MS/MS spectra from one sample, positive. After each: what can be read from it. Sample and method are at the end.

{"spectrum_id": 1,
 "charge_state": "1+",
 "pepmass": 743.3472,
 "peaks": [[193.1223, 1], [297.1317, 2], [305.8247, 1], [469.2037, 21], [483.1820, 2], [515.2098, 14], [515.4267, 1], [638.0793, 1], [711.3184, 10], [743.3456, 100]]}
Best ion formula, uncertain: C34H56NaO16+. tR 5.9 min.
Peak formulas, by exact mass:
m/z 743.3456 C34H56NaO16+ precursor
m/z 711.3184 C33H52NaO15+ loss of CH4O
m/z 515.2098 C22H36NaO12+
m/z 469.2037 C21H34NaO10+
m/z 297.1317 C13H22NaO6+
m/z 193.1223 C12H17O2+

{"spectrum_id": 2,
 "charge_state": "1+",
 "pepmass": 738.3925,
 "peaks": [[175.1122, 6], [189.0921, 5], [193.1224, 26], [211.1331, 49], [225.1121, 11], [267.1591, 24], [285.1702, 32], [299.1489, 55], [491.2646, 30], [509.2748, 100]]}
Best ion formula, uncertain: C34H60NO16+. tR 5.9 min.
Peak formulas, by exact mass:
m/z 299.1489 C15H23O6+
m/z 285.1702 C15H25O5+
m/z 267.1591 C15H23O4+
m/z 225.1121 C12H17O4+
m/z 211.1331 C12H19O3+
m/z 193.1224 C12H17O2+
m/z 189.0921 C12H13O2+
m/z 175.1122 C12H15O+

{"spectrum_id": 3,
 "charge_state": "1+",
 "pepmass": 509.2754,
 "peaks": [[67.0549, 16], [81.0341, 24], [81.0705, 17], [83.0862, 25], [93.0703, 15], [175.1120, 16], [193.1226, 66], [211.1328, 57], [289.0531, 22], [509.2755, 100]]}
Best ion formula, uncertain: C27H41O9+. tR 5.9 min.
Peak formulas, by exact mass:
m/z 509.2755 C27H41O9+ precursor
m/z 211.1328 C12H19O3+
m/z 193.1226 C12H17O2+
m/z 175.1120 C12H15O+
m/z 93.0703 C7H9+
m/z 83.0862 C6H11+
m/z 81.0705 C6H9+
m/z 81.0341 C5H5O+
m/z 67.0549 C5H7+

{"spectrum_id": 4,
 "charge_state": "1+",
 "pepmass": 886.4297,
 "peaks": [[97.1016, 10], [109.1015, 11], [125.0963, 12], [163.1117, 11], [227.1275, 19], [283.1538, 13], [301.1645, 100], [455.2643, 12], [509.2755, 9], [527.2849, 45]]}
Best ion formula, uncertain: C39H68NO21+. Another ion of the same compound would help confirm this. tR 5.9 min.
Peak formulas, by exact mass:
m/z 527.2849 C27H43O10+
m/z 509.2755 C27H41O9+
m/z 455.2643 C24H39O8+
m/z 301.1645 C15H25O6+
m/z 283.1538 C15H23O5+
m/z 227.1275 C12H19O4+
m/z 163.1117 C11H15O+
m/z 125.0963 C8H13O+
m/z 109.1015 C8H13+
m/z 97.1016 C7H13+

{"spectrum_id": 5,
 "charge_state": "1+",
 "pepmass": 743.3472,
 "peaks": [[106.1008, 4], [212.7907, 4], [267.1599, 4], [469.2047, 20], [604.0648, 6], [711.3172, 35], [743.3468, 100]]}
Best ion formula, uncertain: C34H56NaO16+. tR 5.9 min.

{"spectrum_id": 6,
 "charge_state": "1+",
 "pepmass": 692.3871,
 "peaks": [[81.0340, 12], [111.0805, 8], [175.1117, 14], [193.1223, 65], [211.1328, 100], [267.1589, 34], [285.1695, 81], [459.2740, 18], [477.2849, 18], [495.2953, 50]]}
Probably MGDG 24:4;O4, C33H54O14, as [M+NH4]+. tR 5.9 min.
Peak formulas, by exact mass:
m/z 495.2953 C27H43O8+
m/z 285.1695 C15H25O5+
m/z 267.1589 C15H23O4+
m/z 211.1328 C12H19O3+
m/z 193.1223 C12H17O2+
m/z 175.1117 C12H15O+
m/z 111.0805 C7H11O+
m/z 81.0340 C5H5O+

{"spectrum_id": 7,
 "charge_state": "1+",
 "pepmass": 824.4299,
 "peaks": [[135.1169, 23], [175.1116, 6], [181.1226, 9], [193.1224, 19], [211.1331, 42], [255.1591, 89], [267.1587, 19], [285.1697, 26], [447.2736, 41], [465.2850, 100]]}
Best ion formula, uncertain: C38H66NO18+. tR 6.0 min.
Peak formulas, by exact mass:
m/z 465.2850 C26H41O7+
m/z 447.2736 C26H39O6+
m/z 285.1697 C15H25O5+
m/z 267.1587 C15H23O4+
m/z 255.1591 C14H23O4+
m/z 211.1331 C12H19O3+
m/z 193.1224 C12H17O2+
m/z 181.1226 C11H17O2+
m/z 175.1116 C12H15O+
m/z 135.1169 C10H15+

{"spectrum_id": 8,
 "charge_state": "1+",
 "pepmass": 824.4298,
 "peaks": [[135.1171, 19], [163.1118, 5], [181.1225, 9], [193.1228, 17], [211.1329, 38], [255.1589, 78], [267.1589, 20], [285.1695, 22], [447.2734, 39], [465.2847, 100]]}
Best ion formula, uncertain: C38H66NO18+. tR 6.0 min.
Peak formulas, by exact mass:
m/z 465.2847 C26H41O7+
m/z 447.2734 C26H39O6+
m/z 285.1695 C15H25O5+
m/z 267.1589 C15H23O4+
m/z 255.1589 C14H23O4+
m/z 211.1329 C12H19O3+
m/z 193.1228 C12H17O2+
m/z 181.1225 C11H17O2+
m/z 163.1118 C11H15O+
m/z 135.1171 C10H15+

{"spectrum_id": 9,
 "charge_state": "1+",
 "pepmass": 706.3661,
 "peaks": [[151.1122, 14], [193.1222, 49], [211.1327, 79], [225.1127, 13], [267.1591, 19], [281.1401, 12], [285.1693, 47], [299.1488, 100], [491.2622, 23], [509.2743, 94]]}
Tentatively the lipid MGDG 24:5;O5 (C33H52O15, [M+NH4]+). tR 6.0 min.
Peak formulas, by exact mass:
m/z 509.2743 C27H41O9+
m/z 299.1488 C15H23O6+
m/z 285.1693 C15H25O5+
m/z 267.1591 C15H23O4+
m/z 225.1127 C12H17O4+
m/z 211.1327 C12H19O3+
m/z 193.1222 C12H17O2+
m/z 151.1122 C10H15O+

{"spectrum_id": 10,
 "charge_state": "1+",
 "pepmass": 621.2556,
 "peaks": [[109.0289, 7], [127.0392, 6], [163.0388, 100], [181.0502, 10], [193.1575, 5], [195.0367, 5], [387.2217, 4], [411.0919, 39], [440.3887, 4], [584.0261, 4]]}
Ion C31H41O13+, likely [M+H]+ of C31H40O13; structure open. tR 6.0 min.
Peak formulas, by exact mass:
m/z 411.0919 C18H19O11+
m/z 181.0502 C9H9O4+
m/z 163.0388 C9H7O3+
m/z 127.0392 C6H7O3+
m/z 109.0289 C6H5O2+

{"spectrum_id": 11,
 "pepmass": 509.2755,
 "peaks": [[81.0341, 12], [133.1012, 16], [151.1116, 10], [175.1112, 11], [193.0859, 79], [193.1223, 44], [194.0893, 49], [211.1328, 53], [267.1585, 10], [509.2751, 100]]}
Best ion formula, uncertain: C27H41O9+. tR 6.0 min.
Peak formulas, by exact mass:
m/z 509.2751 C27H41O9+ precursor
m/z 267.1585 C15H23O4+
m/z 211.1328 C12H19O3+
m/z 193.1223 C12H17O2+
m/z 193.0859 C11H13O3+
m/z 175.1112 C12H15O+
m/z 151.1116 C10H15O+
m/z 133.1012 C10H13+
m/z 81.0341 C5H5O+

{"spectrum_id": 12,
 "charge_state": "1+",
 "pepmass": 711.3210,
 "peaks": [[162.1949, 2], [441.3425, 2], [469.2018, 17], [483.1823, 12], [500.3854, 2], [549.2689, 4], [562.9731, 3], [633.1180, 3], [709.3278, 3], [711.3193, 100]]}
Composition C33H52NaO15+; not identified further. Another ion of the same compound would help confirm this. tR 6.0 min.

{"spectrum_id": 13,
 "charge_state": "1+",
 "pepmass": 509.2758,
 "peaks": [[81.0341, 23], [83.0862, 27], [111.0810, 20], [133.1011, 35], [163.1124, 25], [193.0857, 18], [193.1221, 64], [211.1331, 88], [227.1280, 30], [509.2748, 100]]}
Best ion formula, uncertain: C27H41O9+. tR 6.0 min.
Peak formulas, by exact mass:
m/z 509.2748 C27H41O9+ precursor
m/z 227.1280 C12H19O4+
m/z 211.1331 C12H19O3+
m/z 193.1221 C12H17O2+
m/z 193.0857 C11H13O3+
m/z 163.1124 C11H15O+
m/z 133.1011 C10H13+
m/z 111.0810 C7H11O+
m/z 83.0862 C6H11+
m/z 81.0341 C5H5O+

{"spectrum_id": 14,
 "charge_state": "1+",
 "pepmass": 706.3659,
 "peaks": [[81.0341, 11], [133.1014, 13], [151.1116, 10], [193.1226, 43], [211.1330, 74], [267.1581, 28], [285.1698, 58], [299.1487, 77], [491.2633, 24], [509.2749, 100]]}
Tentatively the lipid MGDG 24:5;O5 (C33H52O15, [M+NH4]+). tR 6.0 min.
Peak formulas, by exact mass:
m/z 509.2749 C27H41O9+
m/z 299.1487 C15H23O6+
m/z 285.1698 C15H25O5+
m/z 211.1330 C12H19O3+
m/z 193.1226 C12H17O2+
m/z 151.1116 C10H15O+
m/z 133.1014 C10H13+
m/z 81.0341 C5H5O+

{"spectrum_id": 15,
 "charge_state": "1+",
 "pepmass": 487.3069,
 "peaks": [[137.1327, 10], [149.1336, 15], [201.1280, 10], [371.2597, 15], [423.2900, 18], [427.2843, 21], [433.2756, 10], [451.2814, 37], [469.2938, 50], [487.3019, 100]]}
Losses from the precursor: 3 H2O to 433.2756, CH2O2 + H2O to 423.2900. Low-mass fragments fit 137.1327 C10H17+. Formula: undetermined. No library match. tR 6.1 min.

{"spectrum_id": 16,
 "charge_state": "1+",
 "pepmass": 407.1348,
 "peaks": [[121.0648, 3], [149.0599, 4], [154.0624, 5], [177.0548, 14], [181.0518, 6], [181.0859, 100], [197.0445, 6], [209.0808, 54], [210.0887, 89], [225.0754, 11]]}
Ion C20H23O9+, likely [M+H]+ of C20H22O9; structure open. Another ion of the same compound would help confirm this. tR 6.1 min.
Peak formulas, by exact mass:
m/z 225.0754 C11H13O5+
m/z 210.0887 C11H14O4+•
m/z 209.0808 C11H13O4+
m/z 197.0445 C9H9O5+
m/z 181.0859 C10H13O3+
m/z 177.0548 C10H9O3+
m/z 149.0599 C9H9O2+

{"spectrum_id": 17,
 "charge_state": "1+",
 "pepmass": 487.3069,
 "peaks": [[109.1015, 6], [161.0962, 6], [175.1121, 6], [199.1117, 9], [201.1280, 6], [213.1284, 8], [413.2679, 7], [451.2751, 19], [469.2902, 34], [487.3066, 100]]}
Composition C29H43O6+; not identified further. A better scan would help confirm this. tR 6.1 min.
Peak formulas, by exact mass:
m/z 487.3066 C29H43O6+ precursor
m/z 413.2679 C26H37O4+ loss of C3H6O2
m/z 213.1284 C15H17O+
m/z 201.1280 C14H17O+
m/z 199.1117 C14H15O+
m/z 175.1121 C12H15O+
m/z 161.0962 C11H13O+
m/z 109.1015 C8H13+
Chance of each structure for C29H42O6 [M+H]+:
Camphoratin D, C=C(CCC(C)C1CCC2(O)C3=C(C(=O)CC12C)C1(C)CCC(=O)C(C)C1CC3O)C(C)C(=O)O 10%
something else 90%

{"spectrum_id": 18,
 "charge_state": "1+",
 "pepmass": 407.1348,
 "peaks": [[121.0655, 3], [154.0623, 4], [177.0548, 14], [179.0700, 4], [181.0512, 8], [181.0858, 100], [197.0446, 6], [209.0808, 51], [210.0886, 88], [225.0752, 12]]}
Ion C20H23O9+, likely [M+H]+ of C20H22O9; structure open. Another ion of the same compound would help confirm this. tR 6.1 min.
Peak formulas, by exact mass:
m/z 225.0752 C11H13O5+
m/z 210.0886 C11H14O4+•
m/z 209.0808 C11H13O4+
m/z 197.0446 C9H9O5+
m/z 181.0858 C10H13O3+
m/z 177.0548 C10H9O3+

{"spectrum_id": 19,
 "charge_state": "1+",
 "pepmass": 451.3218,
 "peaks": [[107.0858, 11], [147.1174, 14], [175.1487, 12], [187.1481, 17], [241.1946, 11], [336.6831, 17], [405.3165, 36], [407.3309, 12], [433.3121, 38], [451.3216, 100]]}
Composition C30H43O3+; not identified further. tR 6.1 min.
Peak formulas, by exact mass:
m/z 451.3216 C30H43O3+ precursor
m/z 407.3309 C29H43O+ loss of CO2
m/z 405.3165 C29H41O+ loss of CH2O2
m/z 241.1946 C18H25+
m/z 187.1481 C14H19+
m/z 175.1487 C13H19+
m/z 147.1174 C11H15+
m/z 107.0858 C8H11+
Chance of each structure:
Dysolenticin B, CC(C)=CC1C=C(C2CCC3(C)C4=CCC5C(C)(C)C(=O)CCC5(C)C4CCC23C)C(=O)O1 as [M+H]+ 6%
Liquidambaric lactone, CC1(C)CCC23CCC4(C)C5(C)CCC6C(C)(C)C(=O)CCC6(C)C5C5OC5C4(OC2=O)C3C1 as [M+H-H2O]+ 4%
something else 90%

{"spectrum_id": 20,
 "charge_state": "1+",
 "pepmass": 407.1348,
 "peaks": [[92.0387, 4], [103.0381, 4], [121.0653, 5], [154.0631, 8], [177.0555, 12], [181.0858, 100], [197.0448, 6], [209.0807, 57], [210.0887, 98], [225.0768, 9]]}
Ion C20H23O9+, likely [M+H]+ of C20H22O9; structure open. Another ion of the same compound would help confirm this. tR 6.1 min.
Peak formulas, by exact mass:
m/z 225.0768 C11H13O5+
m/z 210.0887 C11H14O4+•
m/z 209.0807 C11H13O4+
m/z 197.0448 C9H9O5+
m/z 181.0858 C10H13O3+
m/z 177.0555 C10H9O3+
m/z 121.0653 C8H9O+

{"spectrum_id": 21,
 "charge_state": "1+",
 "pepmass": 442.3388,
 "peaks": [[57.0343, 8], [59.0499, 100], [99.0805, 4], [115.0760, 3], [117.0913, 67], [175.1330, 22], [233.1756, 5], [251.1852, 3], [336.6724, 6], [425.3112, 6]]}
[M+NH4]+ of C21H44O8, probably PPG (7), CC(O)COC(C)COC(C)COC(C)COC(C)COC(C)COC(C)CO. Likely class: Organooxygen compounds. tR 6.1 min.
Peak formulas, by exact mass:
m/z 425.3112 C21H45O8+ loss of NH3
m/z 233.1756 C12H25O4+
m/z 175.1330 C9H19O3+
m/z 117.0913 C6H13O2+
m/z 99.0805 C6H11O+
m/z 59.0499 C3H7O+
m/z 57.0343 C3H5O+
Chance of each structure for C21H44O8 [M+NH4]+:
PPG (7), CC(O)COC(C)COC(C)COC(C)COC(C)COC(C)COC(C)CO 86%
CC(O)COCC(C)OCC(C)OCC(C)OCC(C)OCC(C)OCC(C)O 3%
something else 11%

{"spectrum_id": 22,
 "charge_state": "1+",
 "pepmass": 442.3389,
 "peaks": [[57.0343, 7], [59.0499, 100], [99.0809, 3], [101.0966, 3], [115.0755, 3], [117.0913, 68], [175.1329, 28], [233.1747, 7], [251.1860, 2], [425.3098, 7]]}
[M+NH4]+ of C21H44O8, probably PPG (7), CC(O)COC(C)COC(C)COC(C)COC(C)COC(C)COC(C)CO. tR 6.1 min.
Peak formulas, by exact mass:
m/z 233.1747 C12H25O4+
m/z 175.1329 C9H19O3+
m/z 117.0913 C6H13O2+
m/z 59.0499 C3H7O+
m/z 57.0343 C3H5O+
Chance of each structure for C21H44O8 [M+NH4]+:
PPG (7), CC(O)COC(C)COC(C)COC(C)COC(C)COC(C)COC(C)CO 86%
CC(O)COCC(C)OCC(C)OCC(C)OCC(C)OCC(C)OCC(C)O 3%
something else 11%

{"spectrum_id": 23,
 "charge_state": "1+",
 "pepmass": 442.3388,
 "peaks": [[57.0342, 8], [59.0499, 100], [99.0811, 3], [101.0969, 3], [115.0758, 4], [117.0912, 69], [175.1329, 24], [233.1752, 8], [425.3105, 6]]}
[M+NH4]+ of C21H44O8, probably PPG (7), CC(O)COC(C)COC(C)COC(C)COC(C)COC(C)COC(C)CO. Likely class: Organooxygen compounds. tR 6.1 min.
Peak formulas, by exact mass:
m/z 425.3105 C21H45O8+ loss of NH3
m/z 233.1752 C12H25O4+
m/z 175.1329 C9H19O3+
m/z 117.0912 C6H13O2+
m/z 115.0758 C6H11O2+
m/z 59.0499 C3H7O+
m/z 57.0342 C3H5O+
Chance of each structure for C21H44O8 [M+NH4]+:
PPG (7), CC(O)COC(C)COC(C)COC(C)COC(C)COC(C)COC(C)CO 86%
CC(O)COCC(C)OCC(C)OCC(C)OCC(C)OCC(C)OCC(C)O 3%
something else 11%

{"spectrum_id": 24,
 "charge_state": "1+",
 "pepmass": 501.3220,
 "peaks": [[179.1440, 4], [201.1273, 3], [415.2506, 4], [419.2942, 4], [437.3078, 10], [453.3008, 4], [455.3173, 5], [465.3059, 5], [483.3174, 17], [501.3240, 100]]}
Composition C30H45O6+; not identified further. A better scan would help confirm this. tR 6.1 min.

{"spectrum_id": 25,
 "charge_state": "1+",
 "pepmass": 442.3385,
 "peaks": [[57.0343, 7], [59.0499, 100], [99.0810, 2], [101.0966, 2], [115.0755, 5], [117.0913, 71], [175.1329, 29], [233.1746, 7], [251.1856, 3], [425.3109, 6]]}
[M+NH4]+ of C21H44O8, probably PPG (7), CC(O)COC(C)COC(C)COC(C)COC(C)COC(C)COC(C)CO. Likely class: Organooxygen compounds. tR 6.2 min.
Peak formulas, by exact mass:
m/z 425.3109 C21H45O8+ loss of NH3
m/z 233.1746 C12H25O4+
m/z 175.1329 C9H19O3+
m/z 117.0913 C6H13O2+
m/z 115.0755 C6H11O2+
m/z 59.0499 C3H7O+
m/z 57.0343 C3H5O+
Chance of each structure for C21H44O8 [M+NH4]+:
PPG (7), CC(O)COC(C)COC(C)COC(C)COC(C)COC(C)COC(C)CO 86%
CC(O)COCC(C)OCC(C)OCC(C)OCC(C)OCC(C)OCC(C)O 3%
something else 11%

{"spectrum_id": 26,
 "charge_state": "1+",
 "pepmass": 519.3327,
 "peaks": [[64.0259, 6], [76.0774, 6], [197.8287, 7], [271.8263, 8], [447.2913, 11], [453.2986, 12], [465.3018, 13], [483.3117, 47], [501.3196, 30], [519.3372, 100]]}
Losses from the precursor: 2 H2O to 483.3117, 3 H2O to 465.3018. Formula: undetermined. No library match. tR 6.2 min.

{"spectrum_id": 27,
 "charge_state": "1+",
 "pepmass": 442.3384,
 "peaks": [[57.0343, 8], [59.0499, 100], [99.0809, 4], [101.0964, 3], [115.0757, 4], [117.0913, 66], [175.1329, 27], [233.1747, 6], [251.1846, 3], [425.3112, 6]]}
[M+NH4]+ of C21H44O8, probably PPG (7), CC(O)COC(C)COC(C)COC(C)COC(C)COC(C)COC(C)CO. Likely class: Organooxygen compounds. tR 6.2 min.
Peak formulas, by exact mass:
m/z 425.3112 C21H45O8+ loss of NH3
m/z 233.1747 C12H25O4+
m/z 175.1329 C9H19O3+
m/z 117.0913 C6H13O2+
m/z 59.0499 C3H7O+
m/z 57.0343 C3H5O+
Chance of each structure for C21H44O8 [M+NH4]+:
PPG (7), CC(O)COC(C)COC(C)COC(C)COC(C)COC(C)COC(C)CO 86%
CC(O)COCC(C)OCC(C)OCC(C)OCC(C)OCC(C)OCC(C)O 3%
something else 11%

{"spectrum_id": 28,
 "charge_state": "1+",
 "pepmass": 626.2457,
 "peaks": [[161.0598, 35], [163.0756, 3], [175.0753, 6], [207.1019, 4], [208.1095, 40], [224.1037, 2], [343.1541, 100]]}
Best ion formula, uncertain: C29H40NO14+. tR 6.2 min.
Peak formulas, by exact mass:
m/z 343.1541 C20H23O5+
m/z 208.1095 C12H16O3+•
m/z 175.0753 C11H11O2+
m/z 161.0598 C10H9O2+

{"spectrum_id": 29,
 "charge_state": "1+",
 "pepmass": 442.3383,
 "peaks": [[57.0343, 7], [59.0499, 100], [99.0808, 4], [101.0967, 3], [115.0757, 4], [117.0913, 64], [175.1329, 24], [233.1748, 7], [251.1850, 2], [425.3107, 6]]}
[M+NH4]+ of C21H44O8, probably PPG (7), CC(O)COC(C)COC(C)COC(C)COC(C)COC(C)COC(C)CO. Likely class: Organooxygen compounds. tR 6.2 min.
Peak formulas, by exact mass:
m/z 425.3107 C21H45O8+ loss of NH3
m/z 233.1748 C12H25O4+
m/z 175.1329 C9H19O3+
m/z 117.0913 C6H13O2+
m/z 115.0757 C6H11O2+
m/z 59.0499 C3H7O+
m/z 57.0343 C3H5O+
Chance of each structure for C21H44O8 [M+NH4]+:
PPG (7), CC(O)COC(C)COC(C)COC(C)COC(C)COC(C)COC(C)CO 86%
CC(O)COCC(C)OCC(C)OCC(C)OCC(C)OCC(C)OCC(C)O 3%
something else 11%

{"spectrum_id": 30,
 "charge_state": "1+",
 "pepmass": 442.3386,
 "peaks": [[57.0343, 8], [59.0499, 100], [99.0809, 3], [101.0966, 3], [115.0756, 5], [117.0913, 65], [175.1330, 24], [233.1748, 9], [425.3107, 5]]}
[M+NH4]+ of C21H44O8, probably PPG (7), CC(O)COC(C)COC(C)COC(C)COC(C)COC(C)COC(C)CO. Likely class: Organooxygen compounds. tR 6.2 min.
Peak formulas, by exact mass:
m/z 425.3107 C21H45O8+ loss of NH3
m/z 233.1748 C12H25O4+
m/z 175.1330 C9H19O3+
m/z 117.0913 C6H13O2+
m/z 115.0756 C6H11O2+
m/z 59.0499 C3H7O+
m/z 57.0343 C3H5O+
Chance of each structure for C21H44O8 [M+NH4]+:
PPG (7), CC(O)COC(C)COC(C)COC(C)COC(C)COC(C)COC(C)CO 86%
CC(O)COCC(C)OCC(C)OCC(C)OCC(C)OCC(C)OCC(C)O 3%
something else 11%

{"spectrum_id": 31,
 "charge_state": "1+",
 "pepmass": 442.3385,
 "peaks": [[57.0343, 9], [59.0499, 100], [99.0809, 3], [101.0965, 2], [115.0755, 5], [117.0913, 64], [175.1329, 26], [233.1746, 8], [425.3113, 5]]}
[M+NH4]+ of C21H44O8, probably PPG (7), CC(O)COC(C)COC(C)COC(C)COC(C)COC(C)COC(C)CO. Likely class: Organooxygen compounds. tR 6.2 min.
Peak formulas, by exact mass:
m/z 425.3113 C21H45O8+ loss of NH3
m/z 233.1746 C12H25O4+
m/z 175.1329 C9H19O3+
m/z 117.0913 C6H13O2+
m/z 115.0755 C6H11O2+
m/z 59.0499 C3H7O+
m/z 57.0343 C3H5O+
Chance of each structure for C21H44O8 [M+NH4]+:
PPG (7), CC(O)COC(C)COC(C)COC(C)COC(C)COC(C)COC(C)CO 86%
CC(O)COCC(C)OCC(C)OCC(C)OCC(C)OCC(C)OCC(C)O 3%
something else 11%

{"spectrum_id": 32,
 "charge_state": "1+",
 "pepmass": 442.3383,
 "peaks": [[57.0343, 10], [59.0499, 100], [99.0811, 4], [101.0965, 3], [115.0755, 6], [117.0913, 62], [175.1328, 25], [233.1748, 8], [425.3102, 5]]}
[M+NH4]+ of C21H44O8, probably PPG (7), CC(O)COC(C)COC(C)COC(C)COC(C)COC(C)COC(C)CO. Likely class: Organooxygen compounds. tR 6.3 min.
Peak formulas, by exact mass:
m/z 425.3102 C21H45O8+ loss of NH3
m/z 233.1748 C12H25O4+
m/z 175.1328 C9H19O3+
m/z 117.0913 C6H13O2+
m/z 115.0755 C6H11O2+
m/z 99.0811 C6H11O+
m/z 59.0499 C3H7O+
m/z 57.0343 C3H5O+
Chance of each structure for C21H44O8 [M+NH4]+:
PPG (7), CC(O)COC(C)COC(C)COC(C)COC(C)COC(C)COC(C)CO 86%
CC(O)COCC(C)OCC(C)OCC(C)OCC(C)OCC(C)OCC(C)O 3%
something else 11%

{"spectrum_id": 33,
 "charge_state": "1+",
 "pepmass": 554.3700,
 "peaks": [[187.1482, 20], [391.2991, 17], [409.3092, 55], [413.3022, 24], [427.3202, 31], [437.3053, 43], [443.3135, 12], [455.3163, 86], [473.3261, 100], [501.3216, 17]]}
Best ion formula, uncertain: C30H52NO8+. tR 6.3 min.
Peak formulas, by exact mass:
m/z 501.3216 C30H45O6+ loss of 2 H2O + NH3
m/z 473.3261 C29H45O5+ loss of CH7NO3
m/z 455.3163 C29H43O4+ loss of CH9NO4
m/z 437.3053 C29H41O3+
m/z 427.3202 C28H43O3+
m/z 391.2991 C28H39O+
m/z 187.1482 C14H19+

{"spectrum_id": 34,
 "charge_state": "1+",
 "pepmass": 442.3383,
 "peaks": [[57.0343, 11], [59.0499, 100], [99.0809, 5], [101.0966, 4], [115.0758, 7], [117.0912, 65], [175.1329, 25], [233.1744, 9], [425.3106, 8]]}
[M+NH4]+ of C21H44O8, probably PPG (7), CC(O)COC(C)COC(C)COC(C)COC(C)COC(C)COC(C)CO. Likely class: Organooxygen compounds. tR 6.3 min.
Peak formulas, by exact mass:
m/z 425.3106 C21H45O8+ loss of NH3
m/z 233.1744 C12H25O4+
m/z 175.1329 C9H19O3+
m/z 117.0912 C6H13O2+
m/z 115.0758 C6H11O2+
m/z 99.0809 C6H11O+
m/z 59.0499 C3H7O+
m/z 57.0343 C3H5O+
Chance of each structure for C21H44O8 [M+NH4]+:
PPG (7), CC(O)COC(C)COC(C)COC(C)COC(C)COC(C)COC(C)CO 86%
CC(O)COCC(C)OCC(C)OCC(C)OCC(C)OCC(C)OCC(C)O 3%
something else 11%

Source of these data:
Species: Theobroma cacao
Mass spectrometer: Orbitrap Fusion
Material: leaf
Setting: botanical garden, adult live plants
Data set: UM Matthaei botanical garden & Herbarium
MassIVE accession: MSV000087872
